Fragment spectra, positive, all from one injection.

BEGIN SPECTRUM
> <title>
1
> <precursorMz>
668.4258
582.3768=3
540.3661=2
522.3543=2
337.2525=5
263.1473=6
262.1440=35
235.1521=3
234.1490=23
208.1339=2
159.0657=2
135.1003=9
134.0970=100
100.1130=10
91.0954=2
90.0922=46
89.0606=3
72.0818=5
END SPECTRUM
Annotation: Small ions: 134.0970 C9H12N+, 100.1130 C6H14N+, 90.0922 C4H12NO+, 72.0818 C4H10N+. Formula: undetermined. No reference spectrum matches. Retention time: 856 s.

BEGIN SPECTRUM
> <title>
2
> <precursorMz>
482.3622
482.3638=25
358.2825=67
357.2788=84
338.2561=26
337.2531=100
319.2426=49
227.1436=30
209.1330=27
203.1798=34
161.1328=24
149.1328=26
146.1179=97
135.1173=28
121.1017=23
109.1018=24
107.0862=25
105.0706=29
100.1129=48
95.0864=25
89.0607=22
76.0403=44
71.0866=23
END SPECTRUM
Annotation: Formula candidates: C31H48NO3+ (80% of fragment height). Assuming C31H48NO3+: peaks explained: 357.2788 C24H37O2+, 337.2531 C24H33O+, 319.2426 C24H31+, 227.1436 C16H19O+, 209.1330 C16H17+, 203.1798 C15H23+, 161.1328 C12H17+, 149.1328 C11H17+, 146.1179 C7H16NO2+, 135.1173 C10H15+, 121.1017 C9H13+, 109.1018 C8H13+, 107.0862 C8H11+, 105.0706 C8H9+, 100.1129 C6H14N+, 95.0864 C7H11+, 76.0403 C2H6NO2+, 71.0866 C5H11+. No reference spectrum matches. Retention time: 854 s.

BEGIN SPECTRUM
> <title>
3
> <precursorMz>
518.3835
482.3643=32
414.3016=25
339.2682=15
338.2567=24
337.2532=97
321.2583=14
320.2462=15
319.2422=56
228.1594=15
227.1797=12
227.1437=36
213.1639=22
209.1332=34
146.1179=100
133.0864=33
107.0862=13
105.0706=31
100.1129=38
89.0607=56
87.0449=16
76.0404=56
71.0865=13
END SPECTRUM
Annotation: Losses from the precursor: 2 H2O to 482.3643. Small ions: 146.1179 C7H16NO2+, 133.0864 C6H13O3+, 107.0862 C8H11+, 105.0706 C8H9+, 100.1129 C6H14N+, 89.0607 C4H9O2+, 87.0449 C4H7O2+. Possible markers: 133.0864 (polyethylene glycol unit), 89.0607 (polyethylene glycol unit). Formula: undetermined. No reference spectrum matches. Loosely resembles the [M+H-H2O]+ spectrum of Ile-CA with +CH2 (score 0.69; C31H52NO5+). Retention time: 856 s.

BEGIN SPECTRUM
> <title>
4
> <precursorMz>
399.2501
311.2943=15
277.2167=14
272.1570=10
271.1542=100
233.1903=8 [C16H25O+]
227.1280=5
209.1176=24 [C12H17O3+]
199.0735=36 [C6H16O5P+]
183.1021=7 [C10H15O3+]
177.1129=10 [C8H17O4+]
165.0914=75 [C10H13O2+]
147.0809=7 [C10H11O+]
143.0108=11 [C2H8O5P+]
133.0865=49 [C6H13O3+]
121.0654=68 [C8H9O+]
101.0969=35 [C6H13O+]
98.9850=7 [H4O4P+]
91.0551=7 [C7H7+]
89.0607=84 [C4H9O2+]
83.0864=20 [C6H11+]
57.0711=73
55.0554=9
END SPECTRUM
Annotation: The ion is C18H40O7P+. Retention time: 854 s.

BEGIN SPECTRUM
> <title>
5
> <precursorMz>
616.3603
616.3615=100 [precursor]
614.3640=4
557.3439=6
556.3406=13 [C31H51KNO5+]
529.3133=2
527.3428=3
526.3463=1
339.2695=1 [C24H35O+]
321.0838=5
319.0870=3
262.1447=7 [C15H20NO3+]
234.1491=5 [C14H20NO2+]
229.0810=3
227.0837=7 [C13H16KO+]
135.1009=4
135.0810=4 [C9H11O+]
134.0970=27 [C9H12N+]
121.0652=4 [C8H9O+]
115.0760=3 [C6H11O2+]
100.1127=2 [C6H14N+]
87.0450=8 [C4H7O2+]
59.0501=2 [C3H7O+]
END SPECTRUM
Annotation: Ion C33H55KNO7+, likely [M+K]+ of C33H55NO7; structure open. Class: Steroids and steroid derivatives. This ion alone may not settle the call. Retention time: 854 s.

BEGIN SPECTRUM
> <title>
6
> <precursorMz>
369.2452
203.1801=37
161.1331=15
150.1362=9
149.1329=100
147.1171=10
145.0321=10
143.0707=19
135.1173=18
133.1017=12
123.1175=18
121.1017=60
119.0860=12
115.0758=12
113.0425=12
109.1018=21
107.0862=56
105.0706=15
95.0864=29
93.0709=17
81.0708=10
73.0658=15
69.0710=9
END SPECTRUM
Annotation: Formula candidates: C21H37O3S+ (100% of fragment height). Assuming C21H37O3S+: peaks explained: 203.1801 C15H23+, 161.1331 C12H17+, 149.1329 C11H17+, 147.1171 C11H15+, 145.0321 C6H9O2S+, 135.1173 C10H15+, 133.1017 C10H13+, 123.1175 C9H15+, 121.1017 C9H13+, 119.0860 C9H11+, 115.0758 C6H11O2+, 113.0425 C6H9S+, 109.1018 C8H13+, 107.0862 C8H11+, 105.0706 C8H9+, 95.0864 C7H11+, 93.0709 C7H9+, 81.0708 C6H9+, 73.0658 C4H9O+, 69.0710 C5H9+. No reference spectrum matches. Retention time: 855 s.

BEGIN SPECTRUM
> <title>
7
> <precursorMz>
623.4618
570.3814=6
484.3691=5
483.3668=37
482.3632=90 [C28H50O6+•]
394.2720=5
339.2650=6 [C19H35N2O3+]
338.2563=28
337.2529=100 [C24H33O+]
320.2482=10
319.2420=38 [C24H31+]
229.1591=6 [C16H21O+]
228.1629=9
227.1788=7
227.1436=15 [C16H19O+]
213.1639=11 [C16H21+]
209.1331=14 [C16H17+]
199.1481=5 [C15H19+]
147.1214=6
146.1179=68 [C7H16NO2+]
135.0809=17 [C9H11O+]
105.0705=9 [C8H9+]
76.0404=17 [C2H6NO2+]
END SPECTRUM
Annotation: Best ion formula, uncertain: C35H63N2O7+. Class: Steroids and steroid derivatives. Retention time: 855 s.

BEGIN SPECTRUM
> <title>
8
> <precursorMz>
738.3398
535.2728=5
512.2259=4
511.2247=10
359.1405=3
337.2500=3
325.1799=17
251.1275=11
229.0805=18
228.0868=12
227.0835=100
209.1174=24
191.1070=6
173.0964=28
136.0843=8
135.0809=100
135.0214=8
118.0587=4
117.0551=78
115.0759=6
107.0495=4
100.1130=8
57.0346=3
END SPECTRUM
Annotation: Small ions: 135.0809 C9H11O+, 117.0551 C5H9O3+, 115.0759 C6H11O2+, 100.1130 C6H14N+. Formula: undetermined. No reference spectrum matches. Retention time: 854 s.

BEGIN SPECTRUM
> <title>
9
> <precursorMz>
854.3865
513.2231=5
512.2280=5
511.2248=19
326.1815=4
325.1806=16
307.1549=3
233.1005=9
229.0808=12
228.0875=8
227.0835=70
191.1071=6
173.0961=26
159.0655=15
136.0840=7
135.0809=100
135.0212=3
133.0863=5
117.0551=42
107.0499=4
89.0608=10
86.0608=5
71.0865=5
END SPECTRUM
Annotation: Small ions: 135.0809 C9H11O+, 117.0551 C5H9O3+. Formula: undetermined. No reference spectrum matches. Retention time: 856 s.

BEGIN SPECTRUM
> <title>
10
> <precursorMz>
356.2791
247.1690=3
233.1907=3
228.1312=14
227.1279=100 [C12H19O4+]
209.1176=7
183.1022=5 [C10H15O3+]
166.0946=11
165.0912=95 [C10H13O2+]
147.0809=7 [C10H11O+]
139.0757=14 [C8H11O2+]
133.0865=35
122.0687=7
121.0653=79 [C8H9O+]
113.1331=4
105.0706=13 [C8H9+]
95.0866=2
93.0709=3
90.0640=3
89.0606=58
77.0401=2
58.0745=3
57.0710=55 [C4H9+]
END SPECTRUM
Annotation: [M+NH4]+ of C20H34O4, probably CC(C)(C)CC(C)(C)c1ccc(OCCOCCOCCO)cc1. Class: Benzene and substituted derivatives. Retention time: 853 s.
Ranked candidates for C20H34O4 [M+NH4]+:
- CC(C)(C)CC(C)(C)c1ccc(OCCOCCOCCO)cc1, p=0.71
- not listed, p=0.29

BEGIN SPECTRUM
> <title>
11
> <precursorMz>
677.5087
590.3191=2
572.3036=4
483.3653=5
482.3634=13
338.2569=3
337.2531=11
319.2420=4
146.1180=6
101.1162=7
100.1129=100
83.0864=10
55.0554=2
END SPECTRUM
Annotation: Small ions: 146.1180 C7H16NO2+, 100.1129 C6H14N+, 83.0864 C6H11+. Formula candidates: C39H69N2O7+ (71% of fragment height). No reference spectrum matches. Retention time: 855 s.

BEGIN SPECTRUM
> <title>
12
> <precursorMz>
657.4106
571.3229=4
528.3314=8 [C31H46NO6+]
517.3514=12
516.3474=30 [C34H46NO3+]
455.1578=5
453.1595=8
338.2563=12
337.2526=47 [C24H33O+]
320.2459=5
319.2423=18 [C24H31+]
267.1145=10 [C16H15N2O2+]
262.1440=7 [C15H20NO3+]
229.0805=22
228.0867=15
227.1785=4
227.1431=7 [C16H19O+]
227.0834=100
213.1638=6 [C16H21+]
209.1331=8 [C16H17+]
180.1022=28 [C10H14NO2+]
135.0809=11 [C9H11O+]
105.0706=45 [C8H9+]
END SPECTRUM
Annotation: Best ion formula, uncertain: C37H57N2O8+. This ion alone may not settle the call. Retention time: 852 s.

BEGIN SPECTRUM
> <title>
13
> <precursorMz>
591.3036
591.3041=100 [precursor]
493.2590=1
492.2545=11
491.2516=34 [C27H36N2NaO5+]
415.3037=2
414.3002=14
402.1900=2 [C20H29NNaO6+]
339.2684=5
331.1713=3
330.1676=15 [C17H25NNaO4+]
321.2588=2 [C24H33+]
313.1623=2
312.1574=8 [C17H23NNaO3+]
284.1258=2 [C15H19NNaO3+]
215.1798=1 [C16H23+]
156.0785=3 [C9H11NNa+]
143.0706=2
141.0527=2 [C5H10NaO3+]
135.0815=2 [C9H11O+]
89.0605=2
76.0402=3 [C2H6NO2+]
73.0294=2 [C3H5O2+]
END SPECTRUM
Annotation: Ion C32H44N2NaO7+, likely [M+Na]+ of C32H44N2O7; structure open. Retention time: 853 s.

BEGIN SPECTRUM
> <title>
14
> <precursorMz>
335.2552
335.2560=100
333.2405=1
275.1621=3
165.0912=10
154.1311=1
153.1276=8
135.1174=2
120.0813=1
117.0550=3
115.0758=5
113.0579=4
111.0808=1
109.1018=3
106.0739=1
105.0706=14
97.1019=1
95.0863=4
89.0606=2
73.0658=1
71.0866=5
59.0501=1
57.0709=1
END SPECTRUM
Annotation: Small ions: 135.1174 C10H15+, 120.0813 C8H10N+, 117.0550 C5H9O3+, 115.0758 C6H11O2+, 111.0808 C7H11O+, 109.1018 C8H13+, 105.0706 C8H9+, 97.1019 C7H13+, 95.0863 C7H11+, 89.0606 C4H9O2+, 73.0658 C4H9O+, 59.0501 C3H7O+. Possible markers: 89.0606 (polyethylene glycol unit). Formula candidates: C19H36NaO3+ (76% of fragment height). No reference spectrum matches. Retention time: 850 s.

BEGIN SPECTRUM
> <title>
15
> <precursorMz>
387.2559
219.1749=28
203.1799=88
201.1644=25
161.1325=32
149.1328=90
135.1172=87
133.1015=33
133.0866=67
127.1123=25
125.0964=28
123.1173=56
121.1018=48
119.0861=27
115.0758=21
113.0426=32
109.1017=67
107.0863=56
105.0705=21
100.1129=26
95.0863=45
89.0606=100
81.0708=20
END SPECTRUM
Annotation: Small ions: 161.1325 C12H17+, 149.1328 C11H17+, 135.1172 C10H15+, 133.1015 C10H13+, 133.0866 C6H13O3+, 127.1123 C8H15O+, 125.0964 C8H13O+, 123.1173 C9H15+, 121.1018 C9H13+, 119.0861 C9H11+, 115.0758 C6H11O2+, 109.1017 C8H13+, 107.0863 C8H11+, 105.0705 C8H9+, 100.1129 C6H14N+, 95.0863 C7H11+, 89.0606 C4H9O2+, 81.0708 C6H9+. Possible markers: 133.0866 (polyethylene glycol unit), 89.0606 (polyethylene glycol unit). Formula: undetermined. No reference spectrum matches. Retention time: 849 s.

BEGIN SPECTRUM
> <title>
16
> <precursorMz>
327.2313
325.1983=2
256.0971=7
175.1117=3
173.0965=3
163.1483=13 [C12H19+]
159.0809=3
147.1171=5 [C11H15+]
135.1171=4
133.0653=5 [C9H9O+]
127.1123=7 [C8H15O+]
121.1017=10 [C9H13+]
110.1050=4
109.1018=53 [C8H13+]
108.0531=8
107.0862=5 [C8H11+]
107.0498=100 [C7H7O+]
98.9850=9
95.0864=11 [C7H11+]
89.0606=4
85.0656=2
83.0865=2
69.0710=3
END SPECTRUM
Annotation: Ion C22H31O2+, likely [M+H]+ of C22H30O2; structure open. Retention time: 855 s.

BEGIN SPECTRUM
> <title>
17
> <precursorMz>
600.3868
600.3871=53 [precursor]
542.3735=5
541.3696=38
540.3663=100 [C31H51NNaO5+]
143.0706=3
END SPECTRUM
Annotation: Best ion formula, uncertain: C33H55NNaO7+. Retention time: 852 s.

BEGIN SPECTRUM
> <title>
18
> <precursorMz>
405.2607
405.2613=100 [precursor]
149.0238=2
143.0706=6
121.0652=3
115.0759=2
109.0653=29 [C7H9O+]
106.0739=5
105.0706=89 [C8H9+]
100.1128=6
71.0865=2
END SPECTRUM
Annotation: Ion C22H38NaO5+, likely [M+Na]+ of C22H38O5; structure open. This ion alone may not settle the call. Retention time: 849 s.

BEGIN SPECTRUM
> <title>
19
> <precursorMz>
595.4312
484.3700=5
483.3663=37
482.3630=100 [C31H48NO3+]
394.2736=6
366.2793=4
355.2636=3
338.2561=25
337.2528=89
320.2462=8
319.2422=33 [C24H31+]
229.1600=4
228.1614=10
227.1786=7
227.1433=14 [C16H19O+]
227.0835=8
213.1641=9 [C16H21+]
209.1330=11 [C16H17+]
199.1484=4
159.1171=4
147.1208=4
146.1178=61 [C7H16NO2+]
76.0403=12 [C2H6NO2+]
END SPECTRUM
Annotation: Ion C33H59N2O7+, likely [M+NH4]+ of C33H55NO7; structure open. Retention time: 853 s.

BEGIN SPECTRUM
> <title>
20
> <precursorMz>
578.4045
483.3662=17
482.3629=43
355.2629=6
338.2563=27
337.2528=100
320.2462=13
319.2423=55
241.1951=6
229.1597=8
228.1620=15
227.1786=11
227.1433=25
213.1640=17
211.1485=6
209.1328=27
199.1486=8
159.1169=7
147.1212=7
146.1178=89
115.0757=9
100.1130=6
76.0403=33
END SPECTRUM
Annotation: Ion C33H56NO7+, likely [M+H]+ of C33H55NO7; structure open. Retention time: 853 s.

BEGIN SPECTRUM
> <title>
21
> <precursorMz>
566.3686
453.2996=15 [C29H41O4+]
441.2633=18
373.2734=19 [C24H37O3+]
371.2580=34 [C24H35O3+]
355.2632=100 [C24H35O2+]
354.2513=26
353.2476=92
337.2526=21
336.2418=13
335.2370=42
310.3101=47 [C20H40NO+]
283.2819=12
282.2786=46 [C18H36NO+]
227.0835=17
173.0965=17 [C12H13O+]
143.0707=19
135.0808=21 [C9H11O+]
135.0212=63
115.0758=60 [C6H11O2+]
90.0922=13 [C4H12NO+]
89.0606=14
73.0659=14 [C4H9O+]
END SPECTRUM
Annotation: Best ion formula, uncertain: C31H52NO8+. This ion alone may not settle the call. Retention time: 852 s.

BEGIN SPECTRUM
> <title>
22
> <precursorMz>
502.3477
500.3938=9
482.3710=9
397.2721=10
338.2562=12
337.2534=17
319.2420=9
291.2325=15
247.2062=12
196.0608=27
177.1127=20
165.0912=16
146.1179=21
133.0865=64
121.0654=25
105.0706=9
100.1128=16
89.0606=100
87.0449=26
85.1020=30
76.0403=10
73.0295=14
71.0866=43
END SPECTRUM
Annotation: Small ions: 146.1179 C7H16NO2+, 133.0865 C6H13O3+, 121.0654 C8H9O+, 105.0706 C8H9+, 100.1128 C6H14N+, 89.0606 C4H9O2+, 87.0449 C4H7O2+, 85.1020 C6H13+. Possible markers: 133.0865 (polyethylene glycol unit), 89.0606 (polyethylene glycol unit). Formula: undetermined. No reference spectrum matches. Retention time: 856 s.

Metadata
Species: Fusarium fujikuroi
Instrument: Q Exactive
Study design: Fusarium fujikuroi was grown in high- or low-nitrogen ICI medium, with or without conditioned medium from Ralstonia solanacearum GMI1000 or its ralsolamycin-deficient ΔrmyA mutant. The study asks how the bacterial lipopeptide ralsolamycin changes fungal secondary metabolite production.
Material: culture extract
Medium: high-nitrogen ICI medium (60 mM NH4NO3)
Treatment: unconditioned medium control
Study: Fusarium
Keywords: Co-Culture 10% ICI 100% ICI
Repository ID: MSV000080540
